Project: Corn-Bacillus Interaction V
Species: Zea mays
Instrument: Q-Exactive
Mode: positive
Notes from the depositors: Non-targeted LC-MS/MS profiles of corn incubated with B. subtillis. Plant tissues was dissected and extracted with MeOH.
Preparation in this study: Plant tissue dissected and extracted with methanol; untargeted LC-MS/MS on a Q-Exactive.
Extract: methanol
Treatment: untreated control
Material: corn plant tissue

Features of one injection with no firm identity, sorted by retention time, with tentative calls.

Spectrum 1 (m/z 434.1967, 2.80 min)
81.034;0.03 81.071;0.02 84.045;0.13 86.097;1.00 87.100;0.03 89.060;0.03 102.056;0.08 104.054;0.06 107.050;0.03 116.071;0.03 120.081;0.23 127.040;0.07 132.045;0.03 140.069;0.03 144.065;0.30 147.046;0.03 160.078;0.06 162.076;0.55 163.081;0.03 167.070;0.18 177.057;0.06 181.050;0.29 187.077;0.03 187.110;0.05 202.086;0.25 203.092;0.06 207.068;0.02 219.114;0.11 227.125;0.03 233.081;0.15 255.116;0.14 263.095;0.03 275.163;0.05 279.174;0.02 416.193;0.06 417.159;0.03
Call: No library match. Formula: undetermined. Small ions: 144.065 C6H10NO3+, 120.081 C8H10N+, 102.056 C4H8NO2+, 86.097 C5H12N+, 84.045 C4H6NO+. Possible markers: 120.081 (phenylalanine immonium), 86.097 (leucine or isoleucine immonium).

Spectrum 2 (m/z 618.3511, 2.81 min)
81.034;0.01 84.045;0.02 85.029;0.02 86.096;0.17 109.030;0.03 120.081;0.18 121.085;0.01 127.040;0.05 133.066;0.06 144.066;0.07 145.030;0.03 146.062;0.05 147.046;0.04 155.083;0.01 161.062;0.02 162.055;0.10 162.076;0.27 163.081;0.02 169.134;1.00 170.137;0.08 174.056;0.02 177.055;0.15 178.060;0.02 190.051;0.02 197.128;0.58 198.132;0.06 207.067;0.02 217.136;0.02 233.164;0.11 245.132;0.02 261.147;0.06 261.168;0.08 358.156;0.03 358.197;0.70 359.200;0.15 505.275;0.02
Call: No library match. Formula: undetermined. Small ions: 144.066 C6H10NO3+, 120.081 C8H10N+, 86.096 C5H12N+. Possible markers: 120.081 (phenylalanine immonium), 86.096 (leucine or isoleucine immonium).

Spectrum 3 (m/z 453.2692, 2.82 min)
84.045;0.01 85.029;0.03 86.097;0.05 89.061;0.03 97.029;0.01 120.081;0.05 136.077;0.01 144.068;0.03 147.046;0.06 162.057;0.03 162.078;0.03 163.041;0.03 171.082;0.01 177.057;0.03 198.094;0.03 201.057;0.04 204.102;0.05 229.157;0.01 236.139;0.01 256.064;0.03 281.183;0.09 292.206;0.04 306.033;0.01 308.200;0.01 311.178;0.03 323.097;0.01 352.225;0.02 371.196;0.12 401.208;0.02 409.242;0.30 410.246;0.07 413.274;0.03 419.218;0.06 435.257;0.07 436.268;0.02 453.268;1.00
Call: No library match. Formula: undetermined. Mass differences fit H2O to 435.257. Small ions: 120.081 C8H10N+, 89.061 C4H9O2+, 86.097 C5H12N+, 85.029 C4H5O2+. Possible markers: 120.081 (phenylalanine immonium), 86.097 (leucine or isoleucine immonium).

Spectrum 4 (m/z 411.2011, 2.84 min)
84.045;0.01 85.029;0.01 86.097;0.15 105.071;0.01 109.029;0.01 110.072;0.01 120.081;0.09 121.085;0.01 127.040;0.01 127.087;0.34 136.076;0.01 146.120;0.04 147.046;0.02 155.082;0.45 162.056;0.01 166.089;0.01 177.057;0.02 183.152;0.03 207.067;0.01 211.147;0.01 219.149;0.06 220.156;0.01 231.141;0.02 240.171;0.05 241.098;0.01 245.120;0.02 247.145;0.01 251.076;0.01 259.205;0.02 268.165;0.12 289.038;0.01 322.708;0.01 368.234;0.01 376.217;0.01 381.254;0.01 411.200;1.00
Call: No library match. Formula: undetermined. Small ions: 120.081 C8H10N+, 86.097 C5H12N+. Possible markers: 120.081 (phenylalanine immonium), 86.097 (leucine or isoleucine immonium).

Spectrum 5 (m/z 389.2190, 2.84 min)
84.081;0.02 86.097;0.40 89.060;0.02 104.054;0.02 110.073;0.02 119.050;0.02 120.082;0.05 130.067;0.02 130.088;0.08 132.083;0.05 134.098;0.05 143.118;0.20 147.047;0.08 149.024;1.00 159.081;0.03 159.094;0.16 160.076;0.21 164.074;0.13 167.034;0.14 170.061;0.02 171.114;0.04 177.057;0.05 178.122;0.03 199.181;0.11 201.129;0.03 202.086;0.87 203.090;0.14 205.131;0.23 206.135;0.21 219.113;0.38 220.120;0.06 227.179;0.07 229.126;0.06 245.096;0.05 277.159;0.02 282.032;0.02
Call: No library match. Formula: undetermined. Small ions: 120.082 C8H10N+, 86.097 C5H12N+. Possible markers: 86.097 (leucine or isoleucine immonium).

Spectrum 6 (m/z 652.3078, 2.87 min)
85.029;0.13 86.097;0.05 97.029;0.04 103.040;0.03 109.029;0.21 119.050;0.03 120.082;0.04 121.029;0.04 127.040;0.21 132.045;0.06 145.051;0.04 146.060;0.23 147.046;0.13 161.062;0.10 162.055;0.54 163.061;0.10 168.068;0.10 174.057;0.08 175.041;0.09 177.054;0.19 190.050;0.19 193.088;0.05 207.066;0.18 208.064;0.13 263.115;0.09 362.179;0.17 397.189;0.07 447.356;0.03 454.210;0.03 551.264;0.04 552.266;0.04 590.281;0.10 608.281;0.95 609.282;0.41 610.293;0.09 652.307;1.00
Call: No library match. Formula: undetermined. Small ions: 86.097 C5H12N+, 85.029 C4H5O2+.

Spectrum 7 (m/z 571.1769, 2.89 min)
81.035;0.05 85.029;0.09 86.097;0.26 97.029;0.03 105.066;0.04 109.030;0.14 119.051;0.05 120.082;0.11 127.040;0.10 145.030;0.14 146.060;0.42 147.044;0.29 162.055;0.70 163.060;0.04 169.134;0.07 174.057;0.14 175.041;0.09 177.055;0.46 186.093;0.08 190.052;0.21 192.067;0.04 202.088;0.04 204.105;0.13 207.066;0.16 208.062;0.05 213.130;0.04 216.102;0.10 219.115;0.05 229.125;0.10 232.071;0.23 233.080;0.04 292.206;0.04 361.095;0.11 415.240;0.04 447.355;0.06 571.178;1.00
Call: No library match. Formula: undetermined. Small ions: 169.134 C9H17N2O+, 86.097 C5H12N+, 85.029 C4H5O2+, 81.035 C5H5O+. Possible markers: 86.097 (leucine or isoleucine immonium).

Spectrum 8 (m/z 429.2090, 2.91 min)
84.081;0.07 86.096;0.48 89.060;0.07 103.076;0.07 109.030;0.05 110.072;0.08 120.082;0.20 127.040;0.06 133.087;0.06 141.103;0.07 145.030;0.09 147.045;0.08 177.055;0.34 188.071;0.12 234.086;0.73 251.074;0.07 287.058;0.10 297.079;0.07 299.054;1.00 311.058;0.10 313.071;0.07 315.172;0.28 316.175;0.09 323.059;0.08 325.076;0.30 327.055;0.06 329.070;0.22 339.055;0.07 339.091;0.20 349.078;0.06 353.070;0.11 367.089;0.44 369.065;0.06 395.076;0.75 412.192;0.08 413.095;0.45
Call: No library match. Formula: undetermined. Small ions: 127.040 C6H7O3+, 103.076 C5H11O2+, 89.060 C4H9O2+, 86.096 C5H12N+, 84.081 C5H10N+. Possible markers: 86.096 (leucine or isoleucine immonium).

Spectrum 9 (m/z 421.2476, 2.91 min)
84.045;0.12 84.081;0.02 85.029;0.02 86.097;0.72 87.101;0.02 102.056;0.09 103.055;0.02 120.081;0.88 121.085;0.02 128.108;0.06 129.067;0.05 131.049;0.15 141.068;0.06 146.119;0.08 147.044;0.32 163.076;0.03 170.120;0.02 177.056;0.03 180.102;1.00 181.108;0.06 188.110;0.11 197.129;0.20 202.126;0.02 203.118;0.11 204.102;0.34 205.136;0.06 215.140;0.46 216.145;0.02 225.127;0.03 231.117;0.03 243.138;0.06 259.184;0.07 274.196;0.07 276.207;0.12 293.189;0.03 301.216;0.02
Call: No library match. Formula: undetermined. Small ions: 120.081 C8H10N+, 102.056 C4H8NO2+, 86.097 C5H12N+, 84.045 C4H6NO+. Possible markers: 120.081 (phenylalanine immonium), 86.097 (leucine or isoleucine immonium).

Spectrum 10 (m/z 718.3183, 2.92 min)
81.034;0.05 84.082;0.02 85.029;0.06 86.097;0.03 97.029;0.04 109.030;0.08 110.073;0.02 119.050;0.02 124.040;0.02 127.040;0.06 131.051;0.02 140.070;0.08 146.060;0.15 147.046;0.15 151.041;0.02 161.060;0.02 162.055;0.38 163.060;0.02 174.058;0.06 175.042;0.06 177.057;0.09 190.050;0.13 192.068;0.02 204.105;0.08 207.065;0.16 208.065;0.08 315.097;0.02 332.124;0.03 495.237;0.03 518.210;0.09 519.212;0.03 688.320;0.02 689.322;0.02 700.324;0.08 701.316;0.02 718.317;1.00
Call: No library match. Formula: undetermined. Small ions: 124.040 C6H6NO2+, 109.030 C6H5O2+, 97.029 C5H5O2+, 86.097 C5H12N+, 85.029 C4H5O2+, 81.034 C5H5O+.

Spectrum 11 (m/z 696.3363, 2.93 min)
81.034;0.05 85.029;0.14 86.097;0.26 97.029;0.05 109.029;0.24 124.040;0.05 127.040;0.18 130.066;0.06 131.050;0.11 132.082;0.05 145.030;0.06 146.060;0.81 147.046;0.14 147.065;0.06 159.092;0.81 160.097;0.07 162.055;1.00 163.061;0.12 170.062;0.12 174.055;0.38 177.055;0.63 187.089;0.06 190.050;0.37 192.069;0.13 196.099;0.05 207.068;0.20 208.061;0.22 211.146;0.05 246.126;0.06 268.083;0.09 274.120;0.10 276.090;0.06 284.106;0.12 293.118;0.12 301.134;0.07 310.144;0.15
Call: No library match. Formula: undetermined. Small ions: 159.092 C10H11N2+, 132.082 C9H10N+, 130.066 C9H8N+, 124.040 C6H6NO2+, 97.029 C5H5O2+, 86.097 C5H12N+, 85.029 C4H5O2+, 81.034 C5H5O+. Possible markers: 159.092 (tryptophan immonium), 86.097 (leucine or isoleucine immonium).

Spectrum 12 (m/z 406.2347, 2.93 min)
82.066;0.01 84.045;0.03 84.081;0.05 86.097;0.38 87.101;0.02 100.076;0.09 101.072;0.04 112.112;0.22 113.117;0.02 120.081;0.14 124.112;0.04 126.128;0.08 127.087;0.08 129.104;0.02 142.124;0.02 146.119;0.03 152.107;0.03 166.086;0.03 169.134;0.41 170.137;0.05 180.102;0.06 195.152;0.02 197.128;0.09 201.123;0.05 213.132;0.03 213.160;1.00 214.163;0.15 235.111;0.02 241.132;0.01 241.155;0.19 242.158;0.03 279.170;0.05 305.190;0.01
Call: Tentative composition C21H32N3O5+.
Fragment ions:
- m/z 84.081 C5H10N+
- m/z 86.097 C5H12N+
- m/z 100.076 C5H10NO+
- m/z 112.112 C7H14N+
- m/z 120.081 C8H10N+
- m/z 126.128 C8H16N+
- m/z 127.087 C6H11N2O+
- m/z 169.134 C9H17N2O+
- m/z 180.102 C10H14NO2+
- m/z 197.128 C10H17N2O2+
- m/z 201.123 C9H17N2O3+
- m/z 213.160 C11H21N2O2+ loss of C10H11NO3
- m/z 241.155 C12H21N2O3+ loss of C9H11NO2
- m/z 279.170 C15H23N2O3+ loss of C6H9NO2

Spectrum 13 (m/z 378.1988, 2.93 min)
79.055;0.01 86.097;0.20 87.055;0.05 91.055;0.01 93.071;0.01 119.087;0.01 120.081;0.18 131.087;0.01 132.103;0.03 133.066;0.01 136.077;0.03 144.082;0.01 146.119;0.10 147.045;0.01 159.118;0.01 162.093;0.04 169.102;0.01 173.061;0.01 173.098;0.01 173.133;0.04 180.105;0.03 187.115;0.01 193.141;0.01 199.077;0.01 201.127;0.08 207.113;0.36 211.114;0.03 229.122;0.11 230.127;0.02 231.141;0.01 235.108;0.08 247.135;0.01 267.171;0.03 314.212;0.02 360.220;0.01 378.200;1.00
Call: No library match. Formula: undetermined. Small ions: 173.133 C13H17+, 136.077 C8H10NO+, 120.081 C8H10N+, 87.055 C3H7N2O+, 86.097 C5H12N+. Possible markers: 120.081 (phenylalanine immonium), 86.097 (leucine or isoleucine immonium).

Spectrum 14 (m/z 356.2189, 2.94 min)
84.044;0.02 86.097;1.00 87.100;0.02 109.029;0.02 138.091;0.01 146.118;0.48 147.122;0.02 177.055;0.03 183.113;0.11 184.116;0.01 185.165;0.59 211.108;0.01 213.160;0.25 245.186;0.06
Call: Tentative composition C17H30N3O5+.
Fragment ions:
- m/z 86.097 C5H12N+
- m/z 146.118 C7H16NO2+
- m/z 183.113 C9H15N2O2+ loss of C8H15NO3
- m/z 185.165 C10H21N2O+ loss of C7H9NO4
- m/z 213.160 C11H21N2O2+ loss of C6H9NO3
- m/z 245.186 C12H25N2O3+ loss of C5H5NO2
Chance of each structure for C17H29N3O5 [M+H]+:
- CCC(C)C(NC(=O)C(NC(=O)C1CCC(=O)N1)C(C)C)C(=O)OC (in silico), p=6%
- COC(=O)C(CC(C)C)NC(=O)C(NC(=O)C1CCC(=O)N1)C(C)C (in silico), p=4%
- not listed, p=90%

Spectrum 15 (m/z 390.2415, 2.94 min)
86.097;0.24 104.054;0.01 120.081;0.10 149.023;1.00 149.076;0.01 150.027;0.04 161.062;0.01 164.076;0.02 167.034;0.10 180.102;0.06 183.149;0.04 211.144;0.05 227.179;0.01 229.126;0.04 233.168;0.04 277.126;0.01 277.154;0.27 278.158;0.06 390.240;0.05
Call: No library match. Candidate ion formulas, none certain: C18H36N3O4S+ (score 0.18, explains 77%). Small ions: 120.081 C8H10N+, 86.097 C5H12N+. Possible markers: 86.097 (leucine or isoleucine immonium).

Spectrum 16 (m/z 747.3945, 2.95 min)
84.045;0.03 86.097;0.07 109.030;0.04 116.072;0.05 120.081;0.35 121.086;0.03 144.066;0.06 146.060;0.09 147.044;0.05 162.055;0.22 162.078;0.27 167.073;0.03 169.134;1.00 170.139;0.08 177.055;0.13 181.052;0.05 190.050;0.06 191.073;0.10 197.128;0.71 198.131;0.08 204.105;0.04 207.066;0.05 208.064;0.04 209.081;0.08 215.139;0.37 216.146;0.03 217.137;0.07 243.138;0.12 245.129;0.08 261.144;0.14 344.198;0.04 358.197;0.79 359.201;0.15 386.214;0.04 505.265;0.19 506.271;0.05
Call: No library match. Formula: undetermined. Small ions: 144.066 C6H10NO3+, 120.081 C8H10N+, 86.097 C5H12N+. Possible markers: 120.081 (phenylalanine immonium).
